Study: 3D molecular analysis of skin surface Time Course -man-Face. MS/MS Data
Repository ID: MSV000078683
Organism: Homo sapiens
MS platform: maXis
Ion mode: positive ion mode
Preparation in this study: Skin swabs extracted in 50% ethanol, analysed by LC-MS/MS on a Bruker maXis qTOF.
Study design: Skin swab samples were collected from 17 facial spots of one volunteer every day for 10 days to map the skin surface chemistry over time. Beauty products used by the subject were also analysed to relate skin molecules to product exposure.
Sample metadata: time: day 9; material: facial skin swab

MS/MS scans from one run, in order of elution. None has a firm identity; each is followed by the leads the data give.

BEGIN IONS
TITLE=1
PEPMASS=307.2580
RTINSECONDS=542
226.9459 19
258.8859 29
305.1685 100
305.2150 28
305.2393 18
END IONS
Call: Best ion formula, uncertain: C18H36NaO2+. Another ion of the same compound would help confirm this. Much of the strong signal is not assigned to this ion.

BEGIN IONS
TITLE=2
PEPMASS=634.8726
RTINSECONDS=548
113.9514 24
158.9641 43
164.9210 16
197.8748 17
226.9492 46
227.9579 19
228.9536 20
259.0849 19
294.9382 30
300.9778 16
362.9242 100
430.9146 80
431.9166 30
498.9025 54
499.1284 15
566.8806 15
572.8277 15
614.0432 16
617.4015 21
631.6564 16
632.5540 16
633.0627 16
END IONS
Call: Likely inorganic or metal-containing ion. Confidence 0.65.

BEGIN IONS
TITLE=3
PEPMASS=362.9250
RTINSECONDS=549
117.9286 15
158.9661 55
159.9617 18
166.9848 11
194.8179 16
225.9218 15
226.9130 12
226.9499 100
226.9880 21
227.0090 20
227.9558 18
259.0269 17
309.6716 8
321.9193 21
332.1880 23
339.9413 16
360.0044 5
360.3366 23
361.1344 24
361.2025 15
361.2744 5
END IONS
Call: Likely inorganic or metal-containing ion. Confidence 0.65.

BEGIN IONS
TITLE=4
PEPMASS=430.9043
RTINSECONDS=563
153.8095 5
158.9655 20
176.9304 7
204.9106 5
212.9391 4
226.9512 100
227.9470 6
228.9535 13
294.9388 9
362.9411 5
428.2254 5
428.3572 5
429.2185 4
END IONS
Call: Likely inorganic or metal-containing ion. Confidence 0.65.

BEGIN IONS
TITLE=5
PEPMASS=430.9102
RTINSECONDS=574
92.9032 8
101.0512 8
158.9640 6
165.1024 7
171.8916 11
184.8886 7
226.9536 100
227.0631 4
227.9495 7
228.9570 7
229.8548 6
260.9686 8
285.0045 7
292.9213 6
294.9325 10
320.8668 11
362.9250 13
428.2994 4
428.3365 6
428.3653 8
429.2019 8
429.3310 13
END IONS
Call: Likely inorganic or metal-containing ion. Confidence 0.65.

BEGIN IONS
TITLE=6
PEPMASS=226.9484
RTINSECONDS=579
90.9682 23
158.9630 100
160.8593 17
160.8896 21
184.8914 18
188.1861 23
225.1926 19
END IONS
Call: Likely inorganic or metal-containing ion. Confidence 0.65.

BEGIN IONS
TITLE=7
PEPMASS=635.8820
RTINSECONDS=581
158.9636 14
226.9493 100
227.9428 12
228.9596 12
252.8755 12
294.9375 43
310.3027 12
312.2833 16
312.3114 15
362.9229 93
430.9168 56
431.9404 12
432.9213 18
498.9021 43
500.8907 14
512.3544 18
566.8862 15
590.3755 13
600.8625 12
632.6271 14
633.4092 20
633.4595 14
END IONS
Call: Likely inorganic or metal-containing ion. Confidence 0.65.

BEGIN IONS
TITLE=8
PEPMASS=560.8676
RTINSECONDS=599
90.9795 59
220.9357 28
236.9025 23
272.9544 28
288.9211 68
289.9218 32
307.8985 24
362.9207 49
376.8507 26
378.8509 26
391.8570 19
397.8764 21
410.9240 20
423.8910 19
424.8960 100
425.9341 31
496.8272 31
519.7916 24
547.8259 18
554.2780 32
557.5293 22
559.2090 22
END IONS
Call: Likely inorganic or metal-containing ion. Confidence 0.65.

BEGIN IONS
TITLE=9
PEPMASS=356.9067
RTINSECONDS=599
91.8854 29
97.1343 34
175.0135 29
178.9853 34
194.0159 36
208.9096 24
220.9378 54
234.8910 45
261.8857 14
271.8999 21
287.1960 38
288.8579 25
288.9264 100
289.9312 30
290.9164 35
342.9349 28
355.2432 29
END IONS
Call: Likely inorganic or metal-containing ion. Confidence 0.65.
